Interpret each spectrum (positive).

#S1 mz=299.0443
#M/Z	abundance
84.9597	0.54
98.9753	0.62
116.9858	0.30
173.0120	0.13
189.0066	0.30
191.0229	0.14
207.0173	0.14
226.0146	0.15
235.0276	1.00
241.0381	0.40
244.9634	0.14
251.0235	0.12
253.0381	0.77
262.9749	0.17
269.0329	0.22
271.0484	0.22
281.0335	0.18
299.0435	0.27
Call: Losses from the precursor: CO to 271.0484, CH2O to 269.0329, CH2O2 to 253.0381, CH2O2 + H2O to 235.0276. Candidate ion formulas, none certain: C9H17O7P2+ (score 0.77, explains 75%). The first would be C9H16O7P2 as [M+H]+. Under C9H17O7P2+: main product ions: 281.0335 C9H15O6P2+, 271.0484 C8H17O6P2+, 269.0329 C8H15O6P2+, 253.0381 C8H15O5P2+, 251.0235 C8H13O5P2+, 241.0381 C7H15O5P2+, 235.0276 C8H13O4P2+, 207.0173 C3H13O6P2+, 191.0229 C3H13O5P2+, 189.0066 C3H11O5P2+, 173.0120 C3H11O4P2+, 116.9858 H7O3P2+. It comes off at 0.4 min.

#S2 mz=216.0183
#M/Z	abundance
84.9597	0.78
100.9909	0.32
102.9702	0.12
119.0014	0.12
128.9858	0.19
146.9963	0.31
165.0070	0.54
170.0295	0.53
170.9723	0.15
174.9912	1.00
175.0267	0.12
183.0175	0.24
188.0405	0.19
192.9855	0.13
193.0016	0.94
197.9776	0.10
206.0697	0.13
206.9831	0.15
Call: Reads as calcium adduct ion (CaC6H10NO5+). (p = 0.73). It comes off at 0.4 min.

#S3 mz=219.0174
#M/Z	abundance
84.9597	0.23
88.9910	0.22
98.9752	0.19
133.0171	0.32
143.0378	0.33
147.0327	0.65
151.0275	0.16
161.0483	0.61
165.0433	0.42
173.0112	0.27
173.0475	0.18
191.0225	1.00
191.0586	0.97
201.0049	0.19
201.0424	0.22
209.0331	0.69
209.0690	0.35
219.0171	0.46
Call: Losses from the precursor: CO to 191.0225, CH2O2 to 173.0112, C3H2O3 to 133.0171. It comes off at 0.5 min.

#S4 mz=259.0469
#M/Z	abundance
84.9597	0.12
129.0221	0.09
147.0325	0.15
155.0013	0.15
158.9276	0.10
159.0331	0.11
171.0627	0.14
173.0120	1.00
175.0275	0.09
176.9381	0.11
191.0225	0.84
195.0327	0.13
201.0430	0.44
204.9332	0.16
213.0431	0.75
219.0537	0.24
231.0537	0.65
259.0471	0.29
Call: Reads as calcium adduct ion (CaC8H12N4O2Na+). (p = 0.51). It comes off at 0.5 min.

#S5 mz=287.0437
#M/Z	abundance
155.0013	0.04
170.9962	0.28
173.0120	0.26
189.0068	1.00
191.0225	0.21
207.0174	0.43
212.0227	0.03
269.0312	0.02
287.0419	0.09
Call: Candidate ion formulas, none certain: C9H11N4O5S+ (score 0.18, explains 85%). It comes off at 0.5 min.

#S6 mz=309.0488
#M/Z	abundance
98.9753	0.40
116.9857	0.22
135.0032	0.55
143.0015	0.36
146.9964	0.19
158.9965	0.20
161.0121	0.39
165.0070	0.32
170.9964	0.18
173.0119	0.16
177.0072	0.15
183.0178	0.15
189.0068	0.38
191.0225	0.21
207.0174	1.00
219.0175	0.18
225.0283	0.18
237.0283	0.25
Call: Reads as metal adduct ion. (p = 0.85). It comes off at 0.4 min.

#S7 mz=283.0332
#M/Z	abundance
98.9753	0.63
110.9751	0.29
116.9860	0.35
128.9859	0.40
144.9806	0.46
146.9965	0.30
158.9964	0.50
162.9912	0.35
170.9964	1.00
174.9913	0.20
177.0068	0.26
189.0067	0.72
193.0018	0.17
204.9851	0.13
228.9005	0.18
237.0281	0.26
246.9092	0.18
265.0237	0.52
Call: Reads as metal adduct ion. (p = 0.78). It comes off at 0.4 min.

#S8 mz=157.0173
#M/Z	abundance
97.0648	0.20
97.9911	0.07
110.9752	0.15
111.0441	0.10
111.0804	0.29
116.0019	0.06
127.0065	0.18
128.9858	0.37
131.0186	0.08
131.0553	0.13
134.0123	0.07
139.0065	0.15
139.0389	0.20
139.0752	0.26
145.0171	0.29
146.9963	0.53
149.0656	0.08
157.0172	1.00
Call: Losses from the precursor: H2O to 139.0065, C2H4 to 128.9858, CH2O to 127.0065, C2H6O to 110.9752. Low-mass fragments fit 111.0441 C6H7O2+. It comes off at 0.5 min.

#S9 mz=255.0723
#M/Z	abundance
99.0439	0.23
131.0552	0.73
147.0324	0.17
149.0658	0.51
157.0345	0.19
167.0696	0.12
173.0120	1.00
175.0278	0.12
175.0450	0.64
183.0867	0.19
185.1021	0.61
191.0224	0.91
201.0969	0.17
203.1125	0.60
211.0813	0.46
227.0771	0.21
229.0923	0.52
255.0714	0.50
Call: Losses from the precursor: CO to 227.0771, CO2 to 211.0813. Low-mass fragments fit 99.0439 C5H7O2+. It comes off at 0.5 min.

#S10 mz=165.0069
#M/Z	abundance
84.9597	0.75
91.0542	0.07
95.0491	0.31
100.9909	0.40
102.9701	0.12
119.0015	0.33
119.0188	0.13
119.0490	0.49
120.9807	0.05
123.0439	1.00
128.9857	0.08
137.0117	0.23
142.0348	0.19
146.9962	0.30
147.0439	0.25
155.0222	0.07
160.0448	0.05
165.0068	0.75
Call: Reads as calcium adduct ion (CaC3H9O5+). A better scan would help confirm this. (p = 0.73). It comes off at 0.4 min.

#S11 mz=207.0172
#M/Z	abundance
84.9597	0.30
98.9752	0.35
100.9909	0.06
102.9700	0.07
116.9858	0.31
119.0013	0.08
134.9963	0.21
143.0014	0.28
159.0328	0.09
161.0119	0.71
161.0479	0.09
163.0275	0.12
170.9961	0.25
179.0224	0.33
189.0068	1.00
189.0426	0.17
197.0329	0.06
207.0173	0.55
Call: Reads as calcium adduct ion (CaC6H10NO3Na+). (p = 0.81). It comes off at 0.5 min.

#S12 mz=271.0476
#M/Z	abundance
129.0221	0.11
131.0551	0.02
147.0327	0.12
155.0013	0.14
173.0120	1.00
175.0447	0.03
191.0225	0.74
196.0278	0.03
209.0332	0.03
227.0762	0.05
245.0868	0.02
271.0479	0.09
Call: Reads as metal adduct ion. (p = 0.67). It comes off at 0.5 min.

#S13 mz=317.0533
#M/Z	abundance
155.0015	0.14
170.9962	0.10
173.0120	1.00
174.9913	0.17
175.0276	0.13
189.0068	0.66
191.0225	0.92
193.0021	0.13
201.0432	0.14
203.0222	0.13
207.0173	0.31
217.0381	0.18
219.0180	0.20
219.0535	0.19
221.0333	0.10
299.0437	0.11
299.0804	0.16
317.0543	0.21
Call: Reads as metal adduct ion. (p = 0.69). It comes off at 0.5 min.

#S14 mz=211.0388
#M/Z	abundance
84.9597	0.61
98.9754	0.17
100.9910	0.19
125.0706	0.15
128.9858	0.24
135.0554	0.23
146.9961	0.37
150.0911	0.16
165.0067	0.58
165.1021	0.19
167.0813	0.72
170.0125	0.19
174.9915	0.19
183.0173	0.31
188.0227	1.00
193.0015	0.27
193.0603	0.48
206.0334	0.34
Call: Not annotated. It comes off at 0.4 min.

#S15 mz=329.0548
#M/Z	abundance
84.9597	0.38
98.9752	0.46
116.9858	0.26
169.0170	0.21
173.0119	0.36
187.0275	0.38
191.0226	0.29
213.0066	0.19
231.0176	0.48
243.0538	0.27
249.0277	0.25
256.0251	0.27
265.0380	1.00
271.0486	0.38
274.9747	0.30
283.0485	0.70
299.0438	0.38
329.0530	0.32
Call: Losses from the precursor: CH2O to 299.0438, CH2O2 to 283.0485, CH2O2 + H2O to 265.0380, C3H2O3 to 243.0538. Candidate ion formulas, none certain: C11H13N4O6S+ (score 0.66, explains 86%); C10H19O8P2+ (score 0.25, explains 90%). The first would be C11H12N4O6S as [M+H]+. Under C11H13N4O6S+: assigned ions: 299.0438 C10H11N4O5S+, 283.0485 C10H11N4O4S+, 271.0486 C9H11N4O4S+, 265.0380 C10H9N4O3S+, 249.0277 C6H9N4O5S+, 243.0538 C8H11N4O3S+, 231.0176 C6H7N4O4S+, 213.0066 C6H5N4O3S+, 191.0226 C4H7N4O3S+, 98.9752 H3O4S+. It comes off at 0.5 min.

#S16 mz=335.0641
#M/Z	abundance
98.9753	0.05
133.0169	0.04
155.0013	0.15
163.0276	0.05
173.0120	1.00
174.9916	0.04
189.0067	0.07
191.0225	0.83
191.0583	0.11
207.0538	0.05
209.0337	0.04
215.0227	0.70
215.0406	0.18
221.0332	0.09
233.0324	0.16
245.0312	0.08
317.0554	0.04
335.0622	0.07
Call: Losses from the precursor: C6H10O5 to 173.0120, C6H12O6 to 155.0013. It comes off at 0.5 min.

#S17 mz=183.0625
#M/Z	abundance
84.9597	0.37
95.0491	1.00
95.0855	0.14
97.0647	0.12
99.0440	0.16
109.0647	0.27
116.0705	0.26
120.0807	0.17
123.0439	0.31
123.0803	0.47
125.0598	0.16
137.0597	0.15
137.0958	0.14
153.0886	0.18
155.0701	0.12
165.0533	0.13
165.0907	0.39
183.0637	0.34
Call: Low-mass fragments fit 116.0705 C5H10NO2+, 99.0440 C5H7O2+, 97.0647 C6H9O+. It comes off at 0.5 min.

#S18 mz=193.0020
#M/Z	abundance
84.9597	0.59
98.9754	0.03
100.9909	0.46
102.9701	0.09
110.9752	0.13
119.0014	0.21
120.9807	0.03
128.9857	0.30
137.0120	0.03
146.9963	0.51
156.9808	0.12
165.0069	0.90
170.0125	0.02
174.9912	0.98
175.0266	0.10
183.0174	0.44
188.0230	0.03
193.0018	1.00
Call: Reads as calcium adduct ion (CaC4H9O6+). (p = 0.97). It comes off at 0.4 min.

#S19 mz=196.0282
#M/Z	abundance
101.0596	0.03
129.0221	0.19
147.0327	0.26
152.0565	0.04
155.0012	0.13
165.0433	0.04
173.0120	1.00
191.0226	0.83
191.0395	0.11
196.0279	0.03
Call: Reads as calcium adduct ion (CaC7H10NO3+). (p = 0.83). It comes off at 0.5 min.

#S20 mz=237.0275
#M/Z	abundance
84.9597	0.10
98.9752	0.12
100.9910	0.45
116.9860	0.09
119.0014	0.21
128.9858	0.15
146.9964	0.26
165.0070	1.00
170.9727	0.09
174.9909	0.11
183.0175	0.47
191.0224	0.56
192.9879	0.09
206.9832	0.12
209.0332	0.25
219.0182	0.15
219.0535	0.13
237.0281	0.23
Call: Reads as calcium adduct ion (CaC6H13O7+). (p = 0.91). It comes off at 0.4 min.

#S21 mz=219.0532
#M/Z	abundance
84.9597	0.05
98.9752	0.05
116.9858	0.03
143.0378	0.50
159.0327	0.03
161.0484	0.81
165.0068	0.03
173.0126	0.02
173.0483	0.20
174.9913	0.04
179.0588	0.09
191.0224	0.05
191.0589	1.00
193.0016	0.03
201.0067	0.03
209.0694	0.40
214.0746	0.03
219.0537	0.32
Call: Reads as calcium adduct ion (CaC7H15O5+). (p = 0.86). It comes off at 0.4 min.

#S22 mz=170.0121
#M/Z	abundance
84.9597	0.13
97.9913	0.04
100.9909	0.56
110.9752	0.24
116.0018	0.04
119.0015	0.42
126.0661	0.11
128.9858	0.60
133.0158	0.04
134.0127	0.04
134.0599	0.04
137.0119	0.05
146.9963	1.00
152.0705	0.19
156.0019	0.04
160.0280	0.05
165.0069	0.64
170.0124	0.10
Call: Reads as calcium adduct ion (CaC5H8NO3+). (p = 0.83). It comes off at 0.4 min.

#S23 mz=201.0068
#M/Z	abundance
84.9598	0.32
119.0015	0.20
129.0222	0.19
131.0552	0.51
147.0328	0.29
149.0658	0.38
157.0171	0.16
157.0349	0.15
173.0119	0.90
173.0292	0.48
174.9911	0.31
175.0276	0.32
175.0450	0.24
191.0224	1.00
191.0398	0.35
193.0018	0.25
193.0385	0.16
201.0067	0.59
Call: Losses from the precursor: CO to 173.0119, CO2 to 157.0171. It comes off at 0.5 min.

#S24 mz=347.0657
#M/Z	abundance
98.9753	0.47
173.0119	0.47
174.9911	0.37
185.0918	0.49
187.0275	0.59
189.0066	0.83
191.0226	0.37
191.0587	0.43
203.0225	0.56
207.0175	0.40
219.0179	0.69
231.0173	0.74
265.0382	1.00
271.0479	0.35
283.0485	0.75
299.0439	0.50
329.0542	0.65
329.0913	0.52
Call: Losses from the precursor: H2O to 329.0542, CH2O2 + H2O to 283.0485. Candidate ion formulas, none certain: C11H15N4O7S+ (score 0.34, explains 82%). It comes off at 0.5 min.

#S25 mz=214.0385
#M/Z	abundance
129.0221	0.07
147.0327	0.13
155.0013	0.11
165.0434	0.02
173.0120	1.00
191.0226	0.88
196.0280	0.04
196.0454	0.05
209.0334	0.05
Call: Reads as metal adduct ion. (p = 0.65). It comes off at 0.5 min.

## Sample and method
Study organism: Homo sapiens
Mass spectrometer: Q Exactive
Material: surface swab
Setting: house
Extract: ethanol
Dataset: Homechem LCMS data
Repository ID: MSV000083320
